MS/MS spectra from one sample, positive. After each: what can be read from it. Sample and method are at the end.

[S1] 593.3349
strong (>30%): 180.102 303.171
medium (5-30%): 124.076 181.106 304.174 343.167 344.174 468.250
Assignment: [M+H]+ of C33H44N4O6; best candidate, uncertain: Urobilinogen, CCC1=C(C)C(Cc2[nH]c(Cc3[nH]c(CC4NC(=O)C(C)=C4CC)c(C)c3CCC(=O)O)c(CCC(=O)O)c2C)NC1=O. Class: Tetrapyrroles and derivatives. Confidence 0.65. It comes off at 5.4 min.
Structure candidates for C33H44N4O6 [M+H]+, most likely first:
  0.65 Urobilinogen, CCC1=C(C)C(Cc2[nH]c(Cc3[nH]c(CC4NC(=O)C(C)=C4CC)c(C)c3CCC(=O)O)c(CCC(=O)O)c2C)NC1=O
  0.06 CCC1=C(C)C(Cc2[nH]c(Cc3[nH]c(CC4NC(=O)C(CC)=C4C)c(C)c3CCC(=O)O)c(CCC(=O)O)c2C)NC1=O
  0.29 none of these
Assigned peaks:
  124.076 C7H10NO+
  180.102 C10H14NO2+
  344.174 C22H22N3O+

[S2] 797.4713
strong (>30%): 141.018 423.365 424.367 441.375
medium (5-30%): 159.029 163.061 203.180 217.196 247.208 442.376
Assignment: Tentatively Soyasaponin III, CC1(C)CC(O)C2(C)CCC3(C)C(=CCC4C5(C)CCC(OC6OC(C(=O)O)C(O)C(O)C6OC6OC(CO)C(O)C(O)C6O)C(C)(CO)C5CCC43C)C2C1 or a related isomer (C42H68O14, [M+H]+). Class: Prenol lipids. Confidence 0.52. It comes off at 5.4 min.
Structure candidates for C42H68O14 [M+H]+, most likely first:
  0.38 Soyasaponin III, CC1(C)CC(O)C2(C)CCC3(C)C(=CCC4C5(C)CCC(OC6OC(C(=O)O)C(O)C(O)C6OC6OC(CO)C(O)C(O)C6O)C(C)(CO)C5CCC43C)C2C1
  0.07 CC1(C)CC2C3=CCC4C5(C)CCC(OC6OC(C(=O)O)C(O)C(O)C6OC6OC(CO)C(O)C(O)C6O)C(C)(CO)C5CCC4(C)C3(C)CCC2(C)CC1O
  0.55 none of these
Assigned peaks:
  141.018 C6H5O4+
  159.029 C6H7O5+
  163.061 C6H11O5+
  203.180 C15H23+
  217.196 C16H25+
  247.208 C17H27O+
  423.365 C30H47O+
  441.375 C30H49O2+

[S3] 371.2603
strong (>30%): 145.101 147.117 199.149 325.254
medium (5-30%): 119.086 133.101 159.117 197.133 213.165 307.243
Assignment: Tentative composition C24H35O3+. Class: Steroids and steroid derivatives. A better scan would help confirm this. Confidence 0.89. It comes off at 5.7 min.
Assigned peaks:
  119.086 C9H11+
  133.101 C10H13+
  145.101 C11H13+
  147.117 C11H15+
  159.117 C12H15+
  197.133 C15H17+
  199.149 C15H19+
  213.165 C16H21+
  307.243 C23H31+ (loss of CH2O2 + H2O)
  325.254 C23H33O+ (loss of CH2O2)

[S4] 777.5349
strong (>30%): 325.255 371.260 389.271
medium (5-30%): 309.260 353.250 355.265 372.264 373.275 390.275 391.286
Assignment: Unknown. It comes off at 5.8 min.

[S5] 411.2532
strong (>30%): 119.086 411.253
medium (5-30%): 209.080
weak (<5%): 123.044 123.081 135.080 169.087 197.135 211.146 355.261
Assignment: [M+Na]+ of C24H36O4; best candidate, uncertain: 3,12-Diketocholanic acid, CC(CCC(=O)O)C1CCC2C3CCC4CC(=O)CCC4(C)C3CC(=O)C12C. Another ion of the same compound would help confirm this. Confidence 0.58. It comes off at 5.8 min.
Assigned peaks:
  119.086 C9H11+
  169.087 C9H13O3+
  411.253 C24H36NaO4+ (precursor)

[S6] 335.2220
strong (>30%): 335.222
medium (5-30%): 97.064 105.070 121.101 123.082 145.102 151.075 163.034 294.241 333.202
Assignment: Tentative composition C20H31O4+. Confidence 0.80. It comes off at 5.8 min.
Assigned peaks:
  97.064 C6H9O+
  105.070 C8H9+
  145.102 C11H13+
  151.075 C9H11O2+
  335.222 C20H31O4+ (precursor)

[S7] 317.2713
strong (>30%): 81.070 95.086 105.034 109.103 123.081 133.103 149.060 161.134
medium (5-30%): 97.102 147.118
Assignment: The ion is C18H37O4+. Class: Fatty Acyls. Confidence 0.98. It comes off at 6.1 min.
Assigned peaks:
  81.070 C6H9+
  95.086 C7H11+
  97.102 C7H13+
  109.103 C8H13+
  133.103 C10H13+
  147.118 C11H15+
  161.134 C12H17+

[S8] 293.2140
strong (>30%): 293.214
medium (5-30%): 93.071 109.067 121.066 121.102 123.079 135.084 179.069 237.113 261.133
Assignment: Tentative composition C18H29O3+. A better scan would help confirm this. Confidence 0.78. It comes off at 6.2 min.
Assigned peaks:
  93.071 C7H9+
  121.066 C8H9O+
  179.069 C10H11O3+
  293.214 C18H29O3+ (precursor)

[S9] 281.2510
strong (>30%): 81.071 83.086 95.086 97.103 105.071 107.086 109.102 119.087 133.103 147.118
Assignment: Tentative composition C18H33O2+. Confidence 0.80. It comes off at 6.6 min.
Assigned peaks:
  81.071 C6H9+
  83.086 C6H11+
  95.086 C7H11+
  97.103 C7H13+
  105.071 C8H9+
  107.086 C8H11+
  109.102 C8H13+
  119.087 C9H11+
  133.103 C10H13+
  147.118 C11H15+

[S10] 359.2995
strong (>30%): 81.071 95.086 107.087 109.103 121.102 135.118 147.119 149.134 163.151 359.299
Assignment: Low-mass fragments fit 149.134 C11H17+, 135.118 C10H15+, 109.103 C8H13+, 107.087 C8H11+, 95.086 C7H11+, 81.071 C6H9+. It comes off at 6.8 min.

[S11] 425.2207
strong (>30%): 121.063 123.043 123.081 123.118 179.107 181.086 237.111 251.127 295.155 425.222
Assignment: Low-mass fragments fit 123.118 C9H15+. Tentative formulas, best first: C22H33O8+, score 0.11. It comes off at 6.8 min.

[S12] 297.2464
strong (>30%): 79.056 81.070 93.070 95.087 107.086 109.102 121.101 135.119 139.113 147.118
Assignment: Tentative composition C18H33O3+. A better scan would help confirm this. Confidence 0.88. It comes off at 6.9 min.
Assigned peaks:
  79.056 C6H7+
  81.070 C6H9+
  93.070 C7H9+
  95.087 C7H11+
  107.086 C8H11+
  109.102 C8H13+
  139.113 C9H15O+
  147.118 C11H15+

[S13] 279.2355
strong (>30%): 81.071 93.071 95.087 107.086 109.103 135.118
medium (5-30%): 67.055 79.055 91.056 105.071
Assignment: Likely the lipid FA 18:3 (C18H30O2, [M+H]+). Confidence 0.80. It comes off at 6.9 min.
Assigned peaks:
  67.055 C5H7+
  79.055 C6H7+
  81.071 C6H9+
  91.056 C7H7+
  93.071 C7H9+
  95.087 C7H11+
  105.071 C8H9+
  107.086 C8H11+
  109.103 C8H13+
  135.118 C10H15+

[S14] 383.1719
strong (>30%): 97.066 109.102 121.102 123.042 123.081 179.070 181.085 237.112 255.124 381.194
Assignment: Losses from the precursor: C6H10O4 to 237.112. Low-mass fragments fit 109.102 C8H13+. Tentative formulas, best first: C19H27O8+, score 0.38. It comes off at 6.9 min.

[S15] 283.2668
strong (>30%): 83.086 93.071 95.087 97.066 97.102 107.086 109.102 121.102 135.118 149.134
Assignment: Ion C18H35O2+, likely [M+H]+ of C18H34O2; structure open. Class: Fatty Acyls. Confidence 0.86. It comes off at 6.9 min.
Assigned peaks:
  83.086 C6H11+
  93.071 C7H9+
  95.087 C7H11+
  97.066 C6H9O+
  97.102 C7H13+
  107.086 C8H11+
  109.102 C8H13+
  135.118 C10H15+

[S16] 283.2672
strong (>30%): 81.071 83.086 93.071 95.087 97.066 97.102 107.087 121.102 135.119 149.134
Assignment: Ion C18H35O2+, likely [M+H]+ of C18H34O2; structure open. Class: Fatty Acyls. Confidence 0.86. It comes off at 7.0 min.
Assigned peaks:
  81.071 C6H9+
  83.086 C6H11+
  93.071 C7H9+
  95.087 C7H11+
  97.066 C6H9O+
  97.102 C7H13+
  107.087 C8H11+
  135.119 C10H15+

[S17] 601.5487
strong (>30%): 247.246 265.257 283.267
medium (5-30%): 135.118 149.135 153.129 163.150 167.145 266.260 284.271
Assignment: Low-mass fragments fit 135.118 C10H15+. It comes off at 7.0 min.

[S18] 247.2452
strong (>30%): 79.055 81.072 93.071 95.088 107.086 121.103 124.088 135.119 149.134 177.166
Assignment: The ion is C18H31+. Confidence 0.99. It comes off at 7.0 min.
Assigned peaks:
  79.055 C6H7+
  93.071 C7H9+
  107.086 C8H11+
  135.119 C10H15+
  149.134 C11H17+ (loss of C7H14)

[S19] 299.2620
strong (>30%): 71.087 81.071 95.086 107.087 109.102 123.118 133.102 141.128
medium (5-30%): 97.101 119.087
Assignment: [M+H]+ of C18H34O3; best candidate, uncertain: 10-Oxooctadecanoic acid, CCCCCCCCC(=O)CCCCCCCCC(=O)O. Class: Fatty Acyls. Confidence 0.65. It comes off at 7.1 min.
Structure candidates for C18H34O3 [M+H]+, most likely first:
  0.65 10-Oxooctadecanoic acid, CCCCCCCCC(=O)CCCCCCCCC(=O)O
  0.35 none of these
Assigned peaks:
  71.087 C5H11+
  81.071 C6H9+
  95.086 C7H11+
  97.101 C7H13+
  107.087 C8H11+
  109.102 C8H13+
  119.087 C9H11+
  123.118 C9H15+
  133.102 C10H13+
  141.128 C9H17O+

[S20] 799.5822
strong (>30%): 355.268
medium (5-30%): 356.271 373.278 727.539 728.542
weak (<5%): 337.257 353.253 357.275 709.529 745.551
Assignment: Tentative composition C48H79O9+. Much of the strong signal is not assigned to this ion. It comes off at 7.2 min.

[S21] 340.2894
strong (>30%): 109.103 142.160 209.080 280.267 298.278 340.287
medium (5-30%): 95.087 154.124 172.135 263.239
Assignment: Tentative composition C20H38NO3+. Much of the strong signal is not assigned to this ion. It comes off at 7.2 min.

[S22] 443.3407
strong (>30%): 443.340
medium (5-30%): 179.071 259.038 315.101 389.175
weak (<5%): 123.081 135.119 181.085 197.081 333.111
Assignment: Not annotated. It comes off at 7.2 min.

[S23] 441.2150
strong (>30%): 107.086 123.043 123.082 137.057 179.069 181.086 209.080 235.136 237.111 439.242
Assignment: Low-mass fragments fit 107.086 C8H11+. It comes off at 7.4 min.

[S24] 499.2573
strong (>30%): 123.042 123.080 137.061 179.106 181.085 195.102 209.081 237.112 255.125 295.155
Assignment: No confident match or formula. It comes off at 7.4 min.

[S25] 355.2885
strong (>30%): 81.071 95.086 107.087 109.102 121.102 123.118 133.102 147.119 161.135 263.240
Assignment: Ion C21H39O4+, likely [M+H]+ of C21H38O4; structure open. Confidence 0.93. It comes off at 7.4 min.
Assigned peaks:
  81.071 C6H9+
  95.086 C7H11+
  107.087 C8H11+
  109.102 C8H13+
  123.118 C9H15+
  133.102 C10H13+
  263.240 C18H31O+ (loss of C3H8O3)

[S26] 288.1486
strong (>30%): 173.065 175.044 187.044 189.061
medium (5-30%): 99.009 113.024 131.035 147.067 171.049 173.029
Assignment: Low-mass fragments fit 99.009 C4H3O3+. It comes off at 7.7 min.

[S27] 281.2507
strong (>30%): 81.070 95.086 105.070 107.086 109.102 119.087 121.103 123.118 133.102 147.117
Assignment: Tentative composition C18H33O2+. Confidence 0.84. It comes off at 7.9 min.
Assigned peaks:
  81.070 C6H9+
  95.086 C7H11+
  105.070 C8H9+
  107.086 C8H11+
  109.102 C8H13+
  119.087 C9H11+
  123.118 C9H15+
  133.102 C10H13+
  147.117 C11H15+

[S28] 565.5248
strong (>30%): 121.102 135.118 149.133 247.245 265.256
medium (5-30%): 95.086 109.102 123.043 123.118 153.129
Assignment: The ion is C36H69O4+. Class: Fatty Acyls. A better scan would help confirm this. Confidence 0.96. It comes off at 8.4 min.
Assigned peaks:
  95.086 C7H11+
  109.102 C8H13+
  123.118 C9H15+
  135.118 C10H15+
  149.133 C11H17+
  153.129 C10H17O+

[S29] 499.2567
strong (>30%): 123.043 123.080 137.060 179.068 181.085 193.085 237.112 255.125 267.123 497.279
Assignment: Tentative composition C23H40NaO10+. Confidence 0.56. It comes off at 9.0 min.
Assigned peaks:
  137.060 C8H9O2+
  237.112 C13H17O4+
  255.125 C13H19O5+

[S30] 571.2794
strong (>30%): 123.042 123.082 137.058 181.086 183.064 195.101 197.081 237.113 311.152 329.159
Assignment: Tentative formulas, best first: C28H43O12+, score 0.11. It comes off at 9.1 min.

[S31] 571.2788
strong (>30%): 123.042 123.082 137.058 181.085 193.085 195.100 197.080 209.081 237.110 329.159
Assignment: Tentative formulas, best first: C28H43O12+, score 0.17. It comes off at 9.2 min.

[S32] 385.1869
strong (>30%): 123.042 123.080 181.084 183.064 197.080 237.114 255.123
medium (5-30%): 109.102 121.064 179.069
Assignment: Low-mass fragments fit 109.102 C8H13+. Tentative formulas, best first: C20H25N4O4+, score 0.37. It comes off at 9.4 min.

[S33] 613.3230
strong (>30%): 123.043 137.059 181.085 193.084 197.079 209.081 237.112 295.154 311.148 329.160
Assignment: Tentative formulas, best first: C31H49O12+, score 0.18. It comes off at 9.4 min.

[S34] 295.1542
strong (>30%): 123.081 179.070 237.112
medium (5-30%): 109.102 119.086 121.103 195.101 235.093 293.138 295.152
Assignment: Low-mass fragments fit 119.086 C9H11+, 109.102 C8H13+. Tentative formulas, best first: C16H23O5+, score 0.45. It comes off at 9.5 min.

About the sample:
Species: Homo sapiens
Instrument: maXis
Study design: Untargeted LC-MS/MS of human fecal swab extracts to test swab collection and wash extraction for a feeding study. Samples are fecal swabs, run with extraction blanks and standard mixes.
Material: feces (swab extract)
Extract: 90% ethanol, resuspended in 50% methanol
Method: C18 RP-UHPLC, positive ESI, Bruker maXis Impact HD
Project: feeding study
Keywords: human, fecal, swab wash test
